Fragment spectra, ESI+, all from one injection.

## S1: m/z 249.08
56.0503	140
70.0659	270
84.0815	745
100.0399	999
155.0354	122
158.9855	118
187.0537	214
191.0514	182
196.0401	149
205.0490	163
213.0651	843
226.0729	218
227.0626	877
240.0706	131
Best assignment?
No confident formula. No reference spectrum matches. Elutes at 0.6 min.

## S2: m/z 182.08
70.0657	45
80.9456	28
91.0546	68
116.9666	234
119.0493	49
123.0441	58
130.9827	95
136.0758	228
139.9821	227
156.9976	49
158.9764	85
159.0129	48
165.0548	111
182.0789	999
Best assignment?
By mass alone: 136.0758 C8H10NO+, 123.0441 C7H7O2+, 91.0546 C7H7+, 70.0657 C4H8N+. Possible markers: 136.0758 (tyrosine immonium), 91.0546 (benzyl or tropylium), 70.0657 (proline immonium). No confident formula. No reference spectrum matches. Elutes at 0.8 min.

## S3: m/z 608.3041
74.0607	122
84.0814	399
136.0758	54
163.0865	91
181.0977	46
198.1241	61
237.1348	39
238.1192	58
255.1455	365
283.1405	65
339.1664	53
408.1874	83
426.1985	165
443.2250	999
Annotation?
By mass alone: 163.0865 C9H11N2O+, 136.0758 C8H10NO+, 84.0814 C5H10N+, 74.0607 C3H8NO+. Possible markers: 84.0814 (lysine or pipecolate immonium). No confident formula. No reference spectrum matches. Elutes at 0.6 min.

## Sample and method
Species: Penicillium commune
Acquired on: Q Exactive Plus
Preparation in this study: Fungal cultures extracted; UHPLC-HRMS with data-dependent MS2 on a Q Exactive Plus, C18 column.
Method: UHPLC-HRMS ddMS2 C18 Q Exactive Plus
Dataset: environmental fungi dataset 01
Keywords: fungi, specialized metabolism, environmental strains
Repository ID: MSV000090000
